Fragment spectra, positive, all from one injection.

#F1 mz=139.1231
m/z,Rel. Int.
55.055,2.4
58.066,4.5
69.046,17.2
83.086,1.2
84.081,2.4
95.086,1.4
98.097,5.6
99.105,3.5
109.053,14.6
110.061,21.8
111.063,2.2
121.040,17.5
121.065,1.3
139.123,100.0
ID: By mass alone: 98.097 C6H12N+, 95.086 C7H11+, 84.081 C5H10N+. Observed at 31.6 min.

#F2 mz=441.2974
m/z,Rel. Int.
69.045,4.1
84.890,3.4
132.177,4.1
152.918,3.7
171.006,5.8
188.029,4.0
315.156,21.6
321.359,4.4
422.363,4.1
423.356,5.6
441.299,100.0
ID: Composition C26H42NaO4+; not identified further. This scan alone may not settle the call. Observed at 31.5 min.

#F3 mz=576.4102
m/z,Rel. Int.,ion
57.071,56.2,C4H9+ (piece *C(C)(C)C)
87.045,13.1,C4H7O2+
89.060,100.0,C4H9O2+ (piece *CCOCCO)
121.065,18.1,C8H9O+
133.086,44.0,C6H13O3+ (piece *CCOCCOCCO)
147.080,6.7,C10H11O+
165.091,12.3,C10H13O2+
177.113,5.9,C8H17O4+ (piece *CCOCCOCCOCCO)
233.190,13.2,C16H25O+ (piece *CCOc1ccc(C(C)(C)CC(C)(C)C)cc1)
277.216,15.2,C18H29O2+ (piece *CCOCCOc1ccc(C(C)(C)CC(C)(C)C)cc1)
ID: Likely Anapoe-X-114, CC(C)(C)CC(C)(C)c1ccc(OCCOCCOCCOCCOCCOCCOCCOCCO)cc1 (C30H54O9, [M+NH4]+). Class: Benzene and substituted derivatives. Observed at 31.5 min.
Structure candidates for C30H54O9 [M+NH4]+, most likely first: Anapoe-X-114, CC(C)(C)CC(C)(C)c1ccc(OCCOCCOCCOCCOCCOCCOCCOCCO)cc1 72%; other 28%

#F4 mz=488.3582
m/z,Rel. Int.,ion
57.071,50.7,C4H9+ (piece *C(C)(C)C)
80.949,4.1,
87.045,8.6,C4H7O2+
89.060,100.0,
114.128,4.5,
121.065,34.5,C8H9O+
133.086,56.1,
147.081,8.2,C10H11O+
165.091,32.1,C10H13O2+
177.112,9.3,
209.117,7.8,C12H17O3+
233.190,17.8,C16H25O+ (piece *CCOc1ccc(C(C)(C)CC(C)(C)C)cc1)
277.216,18.5,
359.206,4.9,C18H31O7+ (piece *c1ccc(OCCOCCOCCOCCOCCOCCO)cc1)
ID: Likely CC(C)(C)CC(C)(C)c1ccc(OCCOCCOCCOCCOCCOCCO)cc1 (C26H46O7, [M+NH4]+). Observed at 31.5 min.
Structure candidates for C26H46O7 [M+NH4]+, most likely first: CC(C)(C)CC(C)(C)c1ccc(OCCOCCOCCOCCOCCOCCO)cc1 76%; other 24%

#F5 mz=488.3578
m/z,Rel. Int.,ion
57.071,52.9,C4H9+ (piece *C(C)(C)C)
87.045,8.5,C4H7O2+
89.060,100.0,
114.128,4.9,
121.065,39.6,C8H9O+
133.086,54.8,
147.080,8.8,C10H11O+
165.091,31.2,C10H13O2+
177.112,10.5,
209.117,9.5,C12H17O3+
233.190,19.0,C16H25O+ (piece *CCOc1ccc(C(C)(C)CC(C)(C)C)cc1)
277.216,20.8,
278.220,3.6,
359.207,5.6,C18H31O7+ (piece *c1ccc(OCCOCCOCCOCCOCCOCCO)cc1)
ID: Likely CC(C)(C)CC(C)(C)c1ccc(OCCOCCOCCOCCOCCOCCO)cc1 (C26H46O7, [M+NH4]+). Observed at 31.8 min.
Structure candidates for C26H46O7 [M+NH4]+, most likely first: CC(C)(C)CC(C)(C)c1ccc(OCCOCCOCCOCCOCCOCCO)cc1 77%; other 23%

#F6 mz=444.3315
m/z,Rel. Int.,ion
57.071,58.9,C4H9+ (piece *C(C)(C)C)
87.045,6.0,C4H7O2+
89.060,100.0,
90.063,3.9,
121.065,58.3,C8H9O+
133.086,56.2,
147.080,8.9,C10H11O+
165.091,44.0,C10H13O2+
177.112,5.7,
209.117,12.6,C12H17O3+
233.190,15.8,C16H25O+ (piece *CCOc1ccc(C(C)(C)CC(C)(C)C)cc1)
277.216,12.2,
315.180,17.1,C16H27O6+ (piece *c1ccc(OCCOCCOCCOCCOCCO)cc1)
ID: Likely CC(C)(C)CC(C)(C)c1ccc(OCCOCCOCCOCCOCCO)cc1 (C24H42O6, [M+NH4]+). Class: Benzene and substituted derivatives. Observed at 31.6 min.
Structure candidates for C24H42O6 [M+NH4]+, most likely first: CC(C)(C)CC(C)(C)c1ccc(OCCOCCOCCOCCOCCO)cc1 75%; other 25%

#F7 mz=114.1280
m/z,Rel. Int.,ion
53.003,6.3,
55.055,11.1,C4H7+ loss of C3H9N
56.058,5.9,
58.999,4.1,
68.095,4.7,
69.071,7.4,C5H9+ loss of C2H7N
70.066,29.4,C4H8N+ loss of C3H8
70.074,10.4,
71.086,100.0,C5H11+ loss of C2H5N
74.097,9.7,C4H12N+ loss of C3H4
98.097,8.8,C6H12N+ loss of CH4
ID: Ion formula probably C7H16N+. Observed at 31.6 min.

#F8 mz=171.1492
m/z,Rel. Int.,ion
58.066,23.0,C3H8N+
67.055,16.4,C5H7+
74.061,73.7,C3H8NO+ loss of C6H11N
83.086,10.7,C6H11+ loss of C3H8N2O
86.061,14.1,C4H8NO+ loss of C5H11N
89.071,14.3,C3H9N2O+ loss of C6H10
99.081,29.2,C6H11O+ loss of C3H8N2
100.113,100.0,C6H14N+ loss of C3H5NO
109.102,38.5,C8H13+ loss of CH6N2O
112.112,17.0,C7H14N+ loss of C2H5NO
126.092,43.3,C7H12NO+ loss of C2H7N
130.159,35.6,
144.138,8.6,C8H18NO+ loss of HCN
171.149,74.0,C9H19N2O+ precursor
ID: C9H19N2O+; most likely C9H18N2O as [M+H]+. No structure assigned. Observed at 31.5 min.

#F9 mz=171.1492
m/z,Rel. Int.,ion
58.066,20.5,C3H8N+
67.055,16.5,C5H7+
74.061,75.4,C3H8NO+ loss of C6H11N
83.086,14.0,C6H11+ loss of C3H8N2O
86.061,15.5,C4H8NO+ loss of C5H11N
89.071,14.2,C3H9N2O+ loss of C6H10
99.081,25.7,C6H11O+ loss of C3H8N2
100.112,100.0,C6H14N+ loss of C3H5NO
109.101,44.1,C8H13+ loss of CH6N2O
112.112,20.5,C7H14N+ loss of C2H5NO
126.092,47.9,C7H12NO+ loss of C2H7N
130.159,36.6,
140.143,9.1,
171.149,79.2,C9H19N2O+ precursor
ID: C9H19N2O+; most likely C9H18N2O as [M+H]+. No structure assigned. Observed at 31.8 min.

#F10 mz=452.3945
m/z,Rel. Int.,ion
57.071,9.4,C4H9+
71.086,3.5,
85.102,3.5,
89.060,100.0,
90.063,3.3,
100.113,6.1,
133.086,56.9,
134.089,3.3,
151.096,4.4,C6H15O4+
177.112,5.7,
195.122,3.2,
239.149,12.1,C10H23O6+
316.186,4.7,
ID: [M+NH4]+ of C24H50O6; probably CCCCCCCCCCCCCCOCCOCCOCCOCCOCCO or a near isomer. Class: Organooxygen compounds. Observed at 31.6 min.
Structure candidates for C24H50O6 [M+NH4]+, most likely first: CCCCCCCCCCCCCCOCCOCCOCCOCCOCCO 73%; other 27%

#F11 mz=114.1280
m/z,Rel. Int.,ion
55.055,6.7,C4H7+ loss of C3H9N
58.066,0.6,C3H8N+ loss of C4H8
69.071,6.0,C5H9+ loss of C2H7N
70.066,0.9,C4H8N+ loss of C3H8
71.086,1.7,C5H11+ loss of C2H5N
97.102,2.7,C7H13+ loss of NH3
114.128,100.0,C7H16N+ precursor
ID: Ion formula probably C7H16N+. This spectrum alone may not be enough to confirm it. Observed at 31.8 min.

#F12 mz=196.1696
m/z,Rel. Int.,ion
55.055,64.9,C4H7+
56.071,35.6,
74.097,40.6,C4H12N+
83.086,100.0,C6H11+
90.929,40.2,
96.130,41.5,
141.001,80.4,
156.174,46.9,
158.154,45.4,C9H20NO+ loss of C3H2
ID: Ion formula probably C12H22NO+. Observed at 31.5 min.

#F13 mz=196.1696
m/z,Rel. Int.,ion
81.070,0.5,C6H9+
95.086,0.5,C7H11+
178.160,0.6,C12H20N+ loss of H2O
196.170,100.0,C12H22NO+ precursor
ID: C12H22NO+; most likely C12H21NO as [M+H]+. No structure assigned. Observed at 31.7 min.
Structure candidates for C12H21NO [M+H]+, most likely first: NC1C(O)C2CCCC2C2CCCC12 5%; CC=CC=CCCC1NCCCC1O (in silico) 5%; other 90%

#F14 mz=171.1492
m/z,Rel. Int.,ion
58.066,22.1,C3H8N+
67.055,17.5,C5H7+
74.061,76.4,C3H8NO+ loss of C6H11N
83.086,11.1,C6H11+ loss of C3H8N2O
86.061,13.3,C4H8NO+ loss of C5H11N
89.071,14.5,C3H9N2O+ loss of C6H10
99.081,31.3,C6H11O+ loss of C3H8N2
100.112,100.0,C6H14N+ loss of C3H5NO
109.101,44.1,C8H13+ loss of CH6N2O
112.112,15.2,C7H14N+ loss of C2H5NO
126.091,45.1,C7H12NO+ loss of C2H7N
130.159,38.4,
140.143,8.3,
171.149,77.1,C9H19N2O+ precursor
ID: C9H19N2O+; most likely C9H18N2O as [M+H]+. No structure assigned. Observed at 31.7 min.

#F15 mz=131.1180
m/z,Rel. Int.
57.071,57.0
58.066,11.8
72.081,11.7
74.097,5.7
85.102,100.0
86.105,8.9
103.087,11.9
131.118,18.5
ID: C6H15N2O+; most likely C6H14N2O as [M+H]+. No structure assigned. Observed at 31.8 min.

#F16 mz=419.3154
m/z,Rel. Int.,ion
57.071,50.5,C4H9+
71.086,100.0,C5H11+
72.090,5.0,
85.102,47.6,C6H13+
149.023,34.8,C8H5O3+
150.027,3.3,
ID: C26H43O4+; most likely C26H42O4 as [M+H]+. No structure assigned. Observed at 31.6 min.
Structure candidates for C26H42O4 [M+H]+, most likely first: Diisononyl phthalate, CC(C)CCCCCCOC(=O)c1ccccc1C(=O)OCCCCCCC(C)C 30%; Bis(3,5,5-trimethylhexyl) phthalate, CC(CCOC(=O)c1ccccc1C(=O)OCCC(C)CC(C)(C)C)CC(C)(C)C 5%; bis(2,4-dimethylheptyl) benzene-1,2-dicarboxylate, CCCC(C)CC(C)COC(=O)c1ccccc1C(=O)OCC(C)CC(C)CCC 3%; other 62%

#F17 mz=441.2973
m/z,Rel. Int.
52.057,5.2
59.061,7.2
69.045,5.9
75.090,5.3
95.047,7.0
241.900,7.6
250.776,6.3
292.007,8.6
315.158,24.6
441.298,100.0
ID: Composition C26H42NaO4+; not identified further. This scan alone may not settle the call. Observed at 31.8 min.

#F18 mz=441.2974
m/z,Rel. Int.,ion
57.071,4.1,C4H9+
59.061,3.6,
67.064,3.4,
121.065,4.5,C8H9O+
162.041,4.1,
306.292,4.7,
315.158,21.5,C17H24NaO4+
316.185,5.9,
441.296,100.0,C26H42NaO4+ precursor
ID: Ion formula probably C26H42NaO4+. Observed at 31.6 min.
Structure candidates for C26H42O4 [M+Na]+, most likely first: Diisononyl phthalate, CC(C)CCCCCCOC(=O)c1ccccc1C(=O)OCCCCCCC(C)C 48%; other 52%

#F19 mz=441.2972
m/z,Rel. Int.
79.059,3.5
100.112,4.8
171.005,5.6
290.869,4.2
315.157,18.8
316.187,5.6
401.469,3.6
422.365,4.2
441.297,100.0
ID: Ion formula probably C26H42NaO4+. Observed at 31.7 min.

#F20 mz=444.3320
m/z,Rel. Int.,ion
57.071,53.1,C4H9+ (piece *C(C)(C)C)
87.045,6.7,C4H7O2+
89.060,100.0,
121.065,54.6,C8H9O+
133.086,61.2,
147.080,8.2,C10H11O+
165.091,43.5,C10H13O2+
177.112,6.1,
209.117,14.4,C12H17O3+
233.189,11.4,C16H25O+ (piece *CCOc1ccc(C(C)(C)CC(C)(C)C)cc1)
277.216,15.5,
315.179,15.8,C16H27O6+ (piece *c1ccc(OCCOCCOCCOCCOCCO)cc1)
316.185,6.2,
ID: Likely CC(C)(C)CC(C)(C)c1ccc(OCCOCCOCCOCCOCCO)cc1 (C24H42O6, [M+NH4]+). Class: Benzene and substituted derivatives. Observed at 31.8 min.
Structure candidates for C24H42O6 [M+NH4]+, most likely first: CC(C)(C)CC(C)(C)c1ccc(OCCOCCOCCOCCOCCO)cc1 75%; other 25%

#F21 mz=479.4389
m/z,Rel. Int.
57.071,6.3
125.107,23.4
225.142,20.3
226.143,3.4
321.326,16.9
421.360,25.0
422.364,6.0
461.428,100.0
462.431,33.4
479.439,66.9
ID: Neutral losses: H2O to 461.428. By mass alone: 125.107 C7H13N2+. Observed at 31.7 min.

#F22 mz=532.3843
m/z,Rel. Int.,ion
57.071,55.5,C4H9+ (piece *C(C)(C)C)
87.045,8.7,C4H7O2+
89.060,100.0,
114.128,13.9,
121.065,29.7,C8H9O+
133.086,56.9,
143.016,6.9,
147.080,8.4,C10H11O+
165.091,24.3,C10H13O2+
177.112,9.6,
209.117,8.6,C12H17O3+
233.190,20.1,C16H25O+ (piece *CCOc1ccc(C(C)(C)CC(C)(C)C)cc1)
277.216,24.6,C18H29O2+ (piece *CCOCCOc1ccc(C(C)(C)CC(C)(C)C)cc1)
278.220,5.1,
ID: Likely CC(C)(C)CC(C)(C)c1ccc(OCCOCCOCCOCCOCCOCCOCCO)cc1 (C28H50O8, [M+NH4]+). Class: Benzene and substituted derivatives. Observed at 31.6 min.
Structure candidates for C28H50O8 [M+NH4]+, most likely first: CC(C)(C)CC(C)(C)c1ccc(OCCOCCOCCOCCOCCOCCOCCO)cc1 78%; other 22%

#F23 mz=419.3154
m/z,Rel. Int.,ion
57.071,48.2,C4H9+
71.086,100.0,C5H11+
72.090,5.7,
80.948,3.1,
85.102,45.6,C6H13+
86.105,3.4,
149.023,35.7,C8H5O3+
150.027,4.2,
ID: C26H43O4+; most likely C26H42O4 as [M+H]+. No structure assigned. Observed at 31.6 min.
Structure candidates for C26H42O4 [M+H]+, most likely first: Diisononyl phthalate, CC(C)CCCCCCOC(=O)c1ccccc1C(=O)OCCCCCCC(C)C 30%; Bis(3,5,5-trimethylhexyl) phthalate, CC(CCOC(=O)c1ccccc1C(=O)OCCC(C)CC(C)(C)C)CC(C)(C)C 5%; bis(2,4-dimethylheptyl) benzene-1,2-dicarboxylate, CCCC(C)CC(C)COC(=O)c1ccccc1C(=O)OCC(C)CC(C)CCC 3%; other 62%

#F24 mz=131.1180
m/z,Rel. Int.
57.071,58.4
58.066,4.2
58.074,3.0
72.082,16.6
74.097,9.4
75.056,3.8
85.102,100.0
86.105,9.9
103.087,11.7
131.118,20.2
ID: C6H15N2O+; most likely C6H14N2O as [M+H]+. No structure assigned. Observed at 31.5 min.

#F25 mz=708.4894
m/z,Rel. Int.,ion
57.071,53.1,C4H9+ (piece *C(C)(C)C)
87.045,20.7,C4H7O2+
89.060,100.0,C4H9O2+ (piece *CCOCCO)
90.064,3.0,
121.065,14.3,C8H9O+
131.070,3.1,
133.086,50.0,C6H13O3+ (piece *CCOCCOCCO)
147.080,9.8,C10H11O+
149.096,4.0,C10H13O+
165.091,8.7,C10H13O2+
177.112,6.4,C8H17O4+ (piece *CCOCCOCCOCCO)
233.190,22.5,C16H25O+ (piece *CCOc1ccc(C(C)(C)CC(C)(C)C)cc1)
277.216,20.0,C18H29O2+ (piece *CCOCCOc1ccc(C(C)(C)CC(C)(C)C)cc1)
278.220,3.6,
ID: Likely Octoxynol-11, CC(C)(C)CC(C)(C)c1ccc(OCCOCCOCCOCCOCCOCCOCCOCCOCCOCCOCCO)cc1 (C36H66O12, [M+NH4]+). Class: Benzene and substituted derivatives. Observed at 31.7 min.
Structure candidates for C36H66O12 [M+NH4]+, most likely first: Octoxynol-11, CC(C)(C)CC(C)(C)c1ccc(OCCOCCOCCOCCOCCOCCOCCOCCOCCOCCOCCO)cc1 76%; CCCCCCCCc1ccc(OCCOCCOCCOCCOCCOCCOCCOCCOCCOCCOCCO)cc1 3%; other 21%

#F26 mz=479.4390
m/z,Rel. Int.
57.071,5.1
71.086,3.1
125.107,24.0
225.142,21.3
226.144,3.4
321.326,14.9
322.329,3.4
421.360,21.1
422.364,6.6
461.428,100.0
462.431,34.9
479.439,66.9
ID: Neutral losses: H2O to 461.428. By mass alone: 125.107 C7H13N2+. Observed at 31.6 min.

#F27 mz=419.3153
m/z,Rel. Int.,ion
57.071,53.5,C4H9+
71.086,100.0,C5H11+
72.090,8.6,
85.102,49.9,C6H13+
86.105,3.4,
149.023,39.6,C8H5O3+
150.027,5.4,
ID: C26H43O4+; most likely C26H42O4 as [M+H]+. No structure assigned. Class: Benzene and substituted derivatives. Observed at 31.7 min.
Structure candidates for C26H42O4 [M+H]+, most likely first: Diisononyl phthalate, CC(C)CCCCCCOC(=O)c1ccccc1C(=O)OCCCCCCC(C)C 30%; Bis(3,5,5-trimethylhexyl) phthalate, CC(CCOC(=O)c1ccccc1C(=O)OCCC(C)CC(C)(C)C)CC(C)(C)C 5%; bis(2,4-dimethylheptyl) benzene-1,2-dicarboxylate, CCCC(C)CC(C)COC(=O)c1ccccc1C(=O)OCC(C)CC(C)CCC 3%; other 62%

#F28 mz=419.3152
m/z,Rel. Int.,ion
57.071,53.3,C4H9+
71.086,100.0,C5H11+
72.089,4.3,
85.102,49.3,C6H13+
149.023,39.4,C8H5O3+
150.028,3.3,
ID: C26H43O4+; most likely C26H42O4 as [M+H]+. No structure assigned. Class: Benzene and substituted derivatives. Observed at 31.7 min.
Structure candidates for C26H42O4 [M+H]+, most likely first: Diisononyl phthalate, CC(C)CCCCCCOC(=O)c1ccccc1C(=O)OCCCCCCC(C)C 30%; Bis(3,5,5-trimethylhexyl) phthalate, CC(CCOC(=O)c1ccccc1C(=O)OCCC(C)CC(C)(C)C)CC(C)(C)C 5%; bis(2,4-dimethylheptyl) benzene-1,2-dicarboxylate, CCCC(C)CC(C)COC(=O)c1ccccc1C(=O)OCC(C)CC(C)CCC 3%; other 62%

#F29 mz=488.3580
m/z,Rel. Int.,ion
57.071,51.7,C4H9+ (piece *C(C)(C)C)
87.045,7.7,C4H7O2+
89.060,100.0,
114.128,5.7,
121.065,37.1,C8H9O+
122.068,4.6,
133.086,54.6,
147.080,8.9,C10H11O+
165.091,33.9,C10H13O2+
177.112,10.7,
209.117,7.8,C12H17O3+
233.190,17.3,C16H25O+ (piece *CCOc1ccc(C(C)(C)CC(C)(C)C)cc1)
277.216,19.5,
359.206,4.9,C18H31O7+ (piece *c1ccc(OCCOCCOCCOCCOCCOCCO)cc1)
ID: Likely CC(C)(C)CC(C)(C)c1ccc(OCCOCCOCCOCCOCCOCCO)cc1 (C26H46O7, [M+NH4]+). Class: Benzene and substituted derivatives. Observed at 31.7 min.
Structure candidates for C26H46O7 [M+NH4]+, most likely first: CC(C)(C)CC(C)(C)c1ccc(OCCOCCOCCOCCOCCOCCO)cc1 77%; other 23%

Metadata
Organism listed for the study: Water
Method: in-house method, reversed-phase LC-HRMS
Material: drinking water passive sampler extract
Accession: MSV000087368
